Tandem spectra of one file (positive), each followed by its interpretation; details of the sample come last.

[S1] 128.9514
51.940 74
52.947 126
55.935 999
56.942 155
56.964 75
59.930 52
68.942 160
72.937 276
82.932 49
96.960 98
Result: Reads as inorganic or metal-containing ion. Estimated probability 0.80.

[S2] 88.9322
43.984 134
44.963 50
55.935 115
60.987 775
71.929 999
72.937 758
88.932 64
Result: Reads as inorganic or metal-containing ion. Estimated probability 0.80.

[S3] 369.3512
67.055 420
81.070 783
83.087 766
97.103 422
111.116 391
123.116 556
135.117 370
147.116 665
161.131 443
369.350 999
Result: Small ions: 147.116 C11H15+, 135.117 C10H15+, 123.116 C9H15+, 81.070 C6H9+, 67.055 C5H7+. No formula scored well. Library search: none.

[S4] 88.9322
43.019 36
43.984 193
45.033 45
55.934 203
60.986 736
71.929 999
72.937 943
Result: Reads as inorganic or metal-containing ion. Estimated probability 0.80.

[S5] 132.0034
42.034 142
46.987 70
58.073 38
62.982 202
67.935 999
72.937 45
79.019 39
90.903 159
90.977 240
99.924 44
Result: Reads as inorganic or metal-containing ion. Estimated probability 0.80.

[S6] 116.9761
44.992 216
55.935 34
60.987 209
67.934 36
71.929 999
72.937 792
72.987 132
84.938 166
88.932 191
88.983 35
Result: Reads as inorganic or metal-containing ion. Estimated probability 0.80.

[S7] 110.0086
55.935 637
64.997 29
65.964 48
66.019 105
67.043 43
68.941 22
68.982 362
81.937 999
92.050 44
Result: Reads as inorganic or metal-containing ion. Estimated probability 0.80.

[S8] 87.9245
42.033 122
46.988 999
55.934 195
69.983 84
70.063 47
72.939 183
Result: Reads as inorganic or metal-containing ion. Estimated probability 0.80.

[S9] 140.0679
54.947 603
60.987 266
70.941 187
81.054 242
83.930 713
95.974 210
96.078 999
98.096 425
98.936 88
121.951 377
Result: Losses from the precursor: CO2 to 96.078. No formula scored well. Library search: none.

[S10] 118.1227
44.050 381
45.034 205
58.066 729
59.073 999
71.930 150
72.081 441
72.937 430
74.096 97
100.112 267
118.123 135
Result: Likely N,N-Diethylethanolamine, CCN(CC)CCO (C6H15NO, [M+H]+). Class: Organonitrogen compounds. Estimated probability 0.83.
Chance of each structure for C6H15NO [M+H]+: N,N-Diethylethanolamine, CCN(CC)CCO: 0.83; not listed: 0.17
Peak assignments: m/z 44.050 C2H6N+ loss of C4H10O; m/z 45.034 C2H5O+ loss of C4H11N; m/z 58.066 C3H8N+ loss of C3H8O; m/z 72.081 C4H10N+ loss of C2H6O; m/z 74.096 C4H12N+ loss of C2H4O; m/z 100.112 C6H14N+ loss of H2O; m/z 118.123 C6H16NO+ precursor

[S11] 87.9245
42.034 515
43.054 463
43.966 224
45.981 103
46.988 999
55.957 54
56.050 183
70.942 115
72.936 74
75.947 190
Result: Reads as inorganic or metal-containing ion. Estimated probability 0.80.

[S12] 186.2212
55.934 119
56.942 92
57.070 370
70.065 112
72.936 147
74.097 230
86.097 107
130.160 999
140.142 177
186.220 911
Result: Tentative composition C12H28N+. The call may need more than this one scan.

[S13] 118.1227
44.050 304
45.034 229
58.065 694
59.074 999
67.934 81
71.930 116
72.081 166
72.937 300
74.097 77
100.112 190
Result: Likely N,N-Diethylethanolamine, CCN(CC)CCO (C6H15NO, [M+H]+). Class: Organonitrogen compounds. Estimated probability 0.83.
Chance of each structure for C6H15NO [M+H]+: N,N-Diethylethanolamine, CCN(CC)CCO: 0.83; not listed: 0.17
Peak assignments: m/z 44.050 C2H6N+ loss of C4H10O; m/z 45.034 C2H5O+ loss of C4H11N; m/z 58.065 C3H8N+ loss of C3H8O; m/z 72.081 C4H10N+ loss of C2H6O; m/z 74.097 C4H12N+ loss of C2H4O; m/z 100.112 C6H14N+ loss of H2O

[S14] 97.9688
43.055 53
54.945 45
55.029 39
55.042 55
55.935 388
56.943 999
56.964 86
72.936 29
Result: Reads as inorganic or metal-containing ion. Estimated probability 0.80.

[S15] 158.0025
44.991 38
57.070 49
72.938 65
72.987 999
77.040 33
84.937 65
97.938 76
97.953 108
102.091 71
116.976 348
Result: Reads as inorganic or metal-containing ion. Estimated probability 0.80.

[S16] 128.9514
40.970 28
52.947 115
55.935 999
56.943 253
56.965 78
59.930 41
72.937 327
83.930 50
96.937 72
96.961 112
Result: Reads as inorganic or metal-containing ion. Estimated probability 0.80.

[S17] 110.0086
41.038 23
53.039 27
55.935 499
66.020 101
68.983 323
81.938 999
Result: Reads as inorganic or metal-containing ion. Estimated probability 0.80.

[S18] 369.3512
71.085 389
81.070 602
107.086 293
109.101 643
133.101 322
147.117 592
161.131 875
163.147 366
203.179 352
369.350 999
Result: Composition C27H45+; not identified further. Estimated probability 0.99.
Chance of each structure: Cholesterol, CC(C)CCCC(C)C1CCC2C3CC=C4CC(O)CCC4(C)C3CCC12C as [M+H-H2O]+: 0.11; 5alpha-cholest-7-en-3beta-ol, CC(C)CCCC(C)C1CCC2C3=CCC4CC(O)CCC4(C)C3CCC21C as [M+H-H2O]+: 0.07; CC(C)=CCCC(C)C1CCC2C3CC=C4CCCCC4(C)C3CCC12C as [M+H]+: 0.06; CC(C)CCCC(C)C1CCC2C3C(CCC12C)C1(C)CCC(O)CC12CC32 as [M+H-H2O]+: 0.04; not listed: 0.72
Peak assignments: m/z 71.085 C5H11+; m/z 81.070 C6H9+; m/z 107.086 C8H11+; m/z 109.101 C8H13+; m/z 133.101 C10H13+; m/z 147.117 C11H15+; m/z 163.147 C12H19+; m/z 203.179 C15H23+; m/z 369.350 C27H45+ precursor

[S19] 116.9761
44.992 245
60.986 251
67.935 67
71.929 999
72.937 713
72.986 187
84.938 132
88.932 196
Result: Reads as inorganic or metal-containing ion. Estimated probability 0.80.

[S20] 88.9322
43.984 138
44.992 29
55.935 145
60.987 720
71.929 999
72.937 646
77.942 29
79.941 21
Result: Reads as inorganic or metal-containing ion. Estimated probability 0.80.

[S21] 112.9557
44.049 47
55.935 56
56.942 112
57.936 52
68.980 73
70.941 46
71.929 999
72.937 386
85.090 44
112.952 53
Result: Reads as inorganic or metal-containing ion. Estimated probability 0.80.

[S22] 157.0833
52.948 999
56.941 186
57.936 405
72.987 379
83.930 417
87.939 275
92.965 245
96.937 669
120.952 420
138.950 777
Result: Reads as inorganic or metal-containing ion. Estimated probability 0.80.

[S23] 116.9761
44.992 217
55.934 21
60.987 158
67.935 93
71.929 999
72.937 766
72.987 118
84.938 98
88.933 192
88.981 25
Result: Reads as inorganic or metal-containing ion. Estimated probability 0.80.

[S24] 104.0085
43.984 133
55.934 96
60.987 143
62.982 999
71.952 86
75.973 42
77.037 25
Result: Reads as inorganic or metal-containing ion. Estimated probability 0.80.

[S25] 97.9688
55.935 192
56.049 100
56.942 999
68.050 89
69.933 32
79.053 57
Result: Reads as inorganic or metal-containing ion. Estimated probability 0.80.

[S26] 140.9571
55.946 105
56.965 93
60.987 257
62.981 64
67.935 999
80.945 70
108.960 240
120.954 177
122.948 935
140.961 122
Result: Reads as inorganic or metal-containing ion. Estimated probability 0.80.

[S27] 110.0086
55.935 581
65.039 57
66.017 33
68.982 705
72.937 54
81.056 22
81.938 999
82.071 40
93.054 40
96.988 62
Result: Reads as inorganic or metal-containing ion. Estimated probability 0.80.

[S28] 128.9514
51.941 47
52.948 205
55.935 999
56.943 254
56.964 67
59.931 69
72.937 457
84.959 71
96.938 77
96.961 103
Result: Reads as inorganic or metal-containing ion. Estimated probability 0.80.

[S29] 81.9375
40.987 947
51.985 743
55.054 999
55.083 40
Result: Reads as inorganic or metal-containing ion. Estimated probability 0.65.

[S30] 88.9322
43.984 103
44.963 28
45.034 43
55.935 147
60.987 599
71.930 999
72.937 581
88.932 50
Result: Reads as inorganic or metal-containing ion. Estimated probability 0.80.

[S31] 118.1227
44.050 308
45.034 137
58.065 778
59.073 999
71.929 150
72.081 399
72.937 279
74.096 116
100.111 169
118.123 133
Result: Likely N,N-Diethylethanolamine, CCN(CC)CCO (C6H15NO, [M+H]+). Estimated probability 0.83.
Chance of each structure for C6H15NO [M+H]+: N,N-Diethylethanolamine, CCN(CC)CCO: 0.83; not listed: 0.17
Peak assignments: m/z 44.050 C2H6N+ loss of C4H10O; m/z 45.034 C2H5O+ loss of C4H11N; m/z 58.065 C3H8N+ loss of C3H8O; m/z 72.081 C4H10N+ loss of C2H6O; m/z 74.096 C4H12N+ loss of C2H4O; m/z 100.111 C6H14N+ loss of H2O; m/z 118.123 C6H16NO+ precursor

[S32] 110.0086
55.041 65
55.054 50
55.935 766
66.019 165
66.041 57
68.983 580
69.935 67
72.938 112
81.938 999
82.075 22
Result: Reads as inorganic or metal-containing ion. Estimated probability 0.80.

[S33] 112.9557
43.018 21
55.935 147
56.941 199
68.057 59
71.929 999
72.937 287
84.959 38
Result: Reads as inorganic or metal-containing ion. Estimated probability 0.80.

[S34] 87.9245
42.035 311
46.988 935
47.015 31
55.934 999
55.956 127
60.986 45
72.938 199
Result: Reads as inorganic or metal-containing ion. Estimated probability 0.80.

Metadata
Species: Homo sapiens
MS platform: 6545 Q-TOF LC/MS
Data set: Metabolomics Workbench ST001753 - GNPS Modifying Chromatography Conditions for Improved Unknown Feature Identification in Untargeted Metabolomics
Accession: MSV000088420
